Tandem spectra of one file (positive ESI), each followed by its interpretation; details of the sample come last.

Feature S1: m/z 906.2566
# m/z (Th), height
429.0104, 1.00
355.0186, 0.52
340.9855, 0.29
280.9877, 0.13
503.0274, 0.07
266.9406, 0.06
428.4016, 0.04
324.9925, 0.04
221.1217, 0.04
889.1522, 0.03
Reads as siloxane background ion. A better scan would help confirm this. It comes off at 24.1 min.

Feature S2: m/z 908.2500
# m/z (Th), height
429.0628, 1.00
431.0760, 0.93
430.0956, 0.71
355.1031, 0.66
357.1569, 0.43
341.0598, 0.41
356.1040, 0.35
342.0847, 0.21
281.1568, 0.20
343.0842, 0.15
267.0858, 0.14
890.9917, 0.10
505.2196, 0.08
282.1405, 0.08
Reads as siloxane background ion. A better scan would help confirm this. It comes off at 24.1 min.

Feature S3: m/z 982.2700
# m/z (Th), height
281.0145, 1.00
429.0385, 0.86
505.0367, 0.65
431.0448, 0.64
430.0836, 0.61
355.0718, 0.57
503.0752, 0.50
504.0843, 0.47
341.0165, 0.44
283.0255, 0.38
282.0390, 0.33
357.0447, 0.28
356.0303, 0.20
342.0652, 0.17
Reads as siloxane background ion. A better scan would help confirm this. It comes off at 24.4 min.

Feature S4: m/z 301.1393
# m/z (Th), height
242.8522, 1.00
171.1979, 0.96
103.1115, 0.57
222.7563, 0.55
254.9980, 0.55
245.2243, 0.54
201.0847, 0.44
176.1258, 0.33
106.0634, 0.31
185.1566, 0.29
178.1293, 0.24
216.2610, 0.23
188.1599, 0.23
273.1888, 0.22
Ion formula probably C16H22NaO4+. This ion alone may not settle the call. It comes off at 24.5 min.

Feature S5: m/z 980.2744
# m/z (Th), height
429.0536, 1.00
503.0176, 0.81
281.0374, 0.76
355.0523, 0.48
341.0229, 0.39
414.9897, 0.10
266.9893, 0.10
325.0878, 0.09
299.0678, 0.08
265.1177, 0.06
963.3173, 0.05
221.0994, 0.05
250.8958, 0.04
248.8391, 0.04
Reads as siloxane background ion. A better scan would help confirm this. It comes off at 24.6 min.

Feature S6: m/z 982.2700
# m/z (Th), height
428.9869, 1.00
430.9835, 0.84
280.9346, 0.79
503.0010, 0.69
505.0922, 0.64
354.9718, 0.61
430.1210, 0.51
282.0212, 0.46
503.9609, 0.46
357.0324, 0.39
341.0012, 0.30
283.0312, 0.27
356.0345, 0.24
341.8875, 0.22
Reads as siloxane background ion. A better scan would help confirm this. It comes off at 24.6 min.

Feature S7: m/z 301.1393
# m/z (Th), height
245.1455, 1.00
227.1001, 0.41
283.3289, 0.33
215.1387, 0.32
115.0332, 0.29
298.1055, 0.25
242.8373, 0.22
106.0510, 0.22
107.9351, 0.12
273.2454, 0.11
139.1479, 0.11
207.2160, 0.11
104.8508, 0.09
Ion formula probably C16H22NaO4+. This ion alone may not settle the call. It comes off at 24.6 min.

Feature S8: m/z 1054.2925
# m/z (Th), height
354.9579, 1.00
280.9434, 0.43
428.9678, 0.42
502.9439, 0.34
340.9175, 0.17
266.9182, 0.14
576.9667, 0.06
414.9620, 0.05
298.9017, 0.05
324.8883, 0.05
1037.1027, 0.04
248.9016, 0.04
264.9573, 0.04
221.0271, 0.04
Reads as siloxane background ion. A better scan would help confirm this. It comes off at 24.9 min.

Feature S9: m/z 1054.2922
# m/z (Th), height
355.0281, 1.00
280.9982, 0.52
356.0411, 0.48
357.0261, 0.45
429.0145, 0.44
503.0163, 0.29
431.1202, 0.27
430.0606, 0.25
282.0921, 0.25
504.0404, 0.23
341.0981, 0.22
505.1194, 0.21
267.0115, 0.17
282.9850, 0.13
Reads as siloxane background ion. A better scan would help confirm this. It comes off at 24.9 min.

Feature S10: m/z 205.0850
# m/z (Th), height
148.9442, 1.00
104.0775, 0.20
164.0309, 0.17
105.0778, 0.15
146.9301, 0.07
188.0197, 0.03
Ion formula probably C12H13O3+. A better scan would help confirm this. Much of the strong signal is not assigned to this ion. It comes off at 25.0 min.

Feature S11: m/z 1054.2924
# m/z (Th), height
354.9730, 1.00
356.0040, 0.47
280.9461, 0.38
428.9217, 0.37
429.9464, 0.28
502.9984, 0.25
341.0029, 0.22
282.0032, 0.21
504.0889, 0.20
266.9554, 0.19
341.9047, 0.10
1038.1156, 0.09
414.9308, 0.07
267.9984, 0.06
Reads as siloxane background ion. A better scan would help confirm this. It comes off at 25.1 min.

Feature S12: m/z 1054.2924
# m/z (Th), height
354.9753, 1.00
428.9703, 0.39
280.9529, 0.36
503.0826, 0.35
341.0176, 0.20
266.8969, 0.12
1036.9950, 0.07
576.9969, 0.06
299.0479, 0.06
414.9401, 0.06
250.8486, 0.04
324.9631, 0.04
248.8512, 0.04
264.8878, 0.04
Reads as siloxane background ion. A better scan would help confirm this. It comes off at 25.1 min.

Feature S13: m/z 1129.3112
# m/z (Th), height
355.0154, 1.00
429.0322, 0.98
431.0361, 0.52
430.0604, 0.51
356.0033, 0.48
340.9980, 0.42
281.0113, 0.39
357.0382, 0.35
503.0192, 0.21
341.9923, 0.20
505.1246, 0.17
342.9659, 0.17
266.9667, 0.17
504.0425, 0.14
Reads as siloxane background ion. A better scan would help confirm this. It comes off at 25.2 min.

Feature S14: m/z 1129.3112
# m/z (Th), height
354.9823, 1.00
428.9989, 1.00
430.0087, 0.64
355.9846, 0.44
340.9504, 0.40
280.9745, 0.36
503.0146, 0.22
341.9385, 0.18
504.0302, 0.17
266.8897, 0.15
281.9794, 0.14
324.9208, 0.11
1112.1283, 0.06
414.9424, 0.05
Reads as siloxane background ion. A better scan would help confirm this. It comes off at 25.2 min.

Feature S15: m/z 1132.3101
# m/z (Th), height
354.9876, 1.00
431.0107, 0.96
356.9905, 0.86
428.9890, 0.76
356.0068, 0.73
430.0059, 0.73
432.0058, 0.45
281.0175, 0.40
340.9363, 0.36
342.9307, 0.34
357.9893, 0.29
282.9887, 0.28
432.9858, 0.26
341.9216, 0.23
Reads as siloxane background ion. A better scan would help confirm this. It comes off at 25.3 min.

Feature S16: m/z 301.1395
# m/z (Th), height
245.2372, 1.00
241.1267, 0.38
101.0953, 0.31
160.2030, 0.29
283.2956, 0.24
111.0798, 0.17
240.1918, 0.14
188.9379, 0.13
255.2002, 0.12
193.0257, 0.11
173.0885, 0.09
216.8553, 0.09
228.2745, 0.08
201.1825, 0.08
Composition C16H22NaO4+; not identified further. This ion alone may not settle the call. It comes off at 25.3 min.

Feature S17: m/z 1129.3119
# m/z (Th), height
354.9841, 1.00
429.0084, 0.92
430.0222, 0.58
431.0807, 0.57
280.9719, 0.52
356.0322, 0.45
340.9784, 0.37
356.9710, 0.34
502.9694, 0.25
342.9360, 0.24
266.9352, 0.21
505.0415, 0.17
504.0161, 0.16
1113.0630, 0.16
Reads as siloxane background ion. A better scan would help confirm this. It comes off at 25.4 min.

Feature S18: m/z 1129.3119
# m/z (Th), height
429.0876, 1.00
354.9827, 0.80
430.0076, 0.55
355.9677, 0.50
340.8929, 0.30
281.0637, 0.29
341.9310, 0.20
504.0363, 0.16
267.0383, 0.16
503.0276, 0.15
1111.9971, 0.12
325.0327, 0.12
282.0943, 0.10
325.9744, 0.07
Reads as siloxane background ion. A better scan would help confirm this. It comes off at 25.4 min.

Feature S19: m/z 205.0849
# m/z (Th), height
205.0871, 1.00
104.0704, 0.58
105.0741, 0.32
Ion formula probably C12H13O3+. A better scan would help confirm this. It comes off at 25.5 min.

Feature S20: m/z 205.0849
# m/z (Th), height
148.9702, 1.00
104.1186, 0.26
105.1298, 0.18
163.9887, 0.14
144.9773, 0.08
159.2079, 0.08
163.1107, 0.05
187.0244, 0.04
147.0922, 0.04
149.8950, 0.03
Ion formula probably C12H13O3+. A better scan would help confirm this. Much of the strong signal is not assigned to this ion. It comes off at 25.5 min.

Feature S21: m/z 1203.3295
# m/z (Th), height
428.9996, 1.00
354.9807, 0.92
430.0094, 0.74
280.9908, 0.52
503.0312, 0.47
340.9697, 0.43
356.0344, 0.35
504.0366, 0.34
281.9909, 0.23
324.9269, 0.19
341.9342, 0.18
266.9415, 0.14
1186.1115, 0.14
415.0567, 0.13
Reads as siloxane background ion. A better scan would help confirm this. It comes off at 25.6 min.

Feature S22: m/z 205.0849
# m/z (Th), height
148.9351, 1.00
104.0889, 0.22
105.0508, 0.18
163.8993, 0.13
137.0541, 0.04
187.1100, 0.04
Ion formula probably C12H13O3+. A better scan would help confirm this. Much of the strong signal is not assigned to this ion. It comes off at 25.7 min.

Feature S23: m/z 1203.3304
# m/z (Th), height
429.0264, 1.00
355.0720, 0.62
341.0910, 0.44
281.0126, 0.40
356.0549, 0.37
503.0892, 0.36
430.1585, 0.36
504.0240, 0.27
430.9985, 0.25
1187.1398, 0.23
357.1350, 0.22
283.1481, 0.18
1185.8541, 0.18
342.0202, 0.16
Reads as siloxane background ion. A better scan would help confirm this. It comes off at 25.8 min.

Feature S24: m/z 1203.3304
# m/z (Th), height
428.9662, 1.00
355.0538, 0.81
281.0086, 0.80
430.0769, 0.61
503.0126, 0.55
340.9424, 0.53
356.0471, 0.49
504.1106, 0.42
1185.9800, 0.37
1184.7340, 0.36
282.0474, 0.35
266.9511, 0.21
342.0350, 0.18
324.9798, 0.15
Reads as siloxane background ion. A better scan would help confirm this. It comes off at 25.8 min.

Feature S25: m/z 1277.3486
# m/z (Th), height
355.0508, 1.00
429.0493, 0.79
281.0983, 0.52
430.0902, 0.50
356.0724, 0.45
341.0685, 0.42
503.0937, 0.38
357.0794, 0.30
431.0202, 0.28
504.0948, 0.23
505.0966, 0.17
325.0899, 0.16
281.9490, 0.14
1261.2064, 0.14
Reads as siloxane background ion. A better scan would help confirm this. It comes off at 25.9 min.

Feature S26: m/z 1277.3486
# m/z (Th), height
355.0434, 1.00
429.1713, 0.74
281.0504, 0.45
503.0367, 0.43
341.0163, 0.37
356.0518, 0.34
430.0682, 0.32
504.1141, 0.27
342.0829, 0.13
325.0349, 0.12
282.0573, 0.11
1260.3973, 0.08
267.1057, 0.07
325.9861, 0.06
Reads as siloxane background ion. A better scan would help confirm this. It comes off at 25.9 min.

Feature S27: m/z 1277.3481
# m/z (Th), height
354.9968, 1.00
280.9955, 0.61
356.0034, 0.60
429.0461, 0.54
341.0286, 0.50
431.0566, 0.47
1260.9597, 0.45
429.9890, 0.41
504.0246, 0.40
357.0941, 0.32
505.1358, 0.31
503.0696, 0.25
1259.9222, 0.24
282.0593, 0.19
Reads as siloxane background ion. A better scan would help confirm this. It comes off at 26.1 min.

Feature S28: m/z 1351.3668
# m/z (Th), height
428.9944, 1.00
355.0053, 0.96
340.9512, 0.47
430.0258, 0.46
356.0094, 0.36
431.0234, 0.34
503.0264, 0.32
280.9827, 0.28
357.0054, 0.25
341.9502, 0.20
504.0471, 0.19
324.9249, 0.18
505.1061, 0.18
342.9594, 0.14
Reads as siloxane background ion. A better scan would help confirm this. It comes off at 26.2 min.

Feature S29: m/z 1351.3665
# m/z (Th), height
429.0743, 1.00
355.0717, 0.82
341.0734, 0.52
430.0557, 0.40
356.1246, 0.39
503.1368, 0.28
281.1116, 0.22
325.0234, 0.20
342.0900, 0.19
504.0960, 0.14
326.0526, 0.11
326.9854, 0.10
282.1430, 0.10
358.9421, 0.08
Reads as siloxane background ion. A better scan would help confirm this. It comes off at 26.2 min.

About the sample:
Acquired on: LTQ Velos ETD
Study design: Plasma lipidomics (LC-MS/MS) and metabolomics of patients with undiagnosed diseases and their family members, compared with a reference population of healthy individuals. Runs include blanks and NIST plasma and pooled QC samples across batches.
Run type: blank
Method: LC-MS/MS lipidomics, positive mode
Study: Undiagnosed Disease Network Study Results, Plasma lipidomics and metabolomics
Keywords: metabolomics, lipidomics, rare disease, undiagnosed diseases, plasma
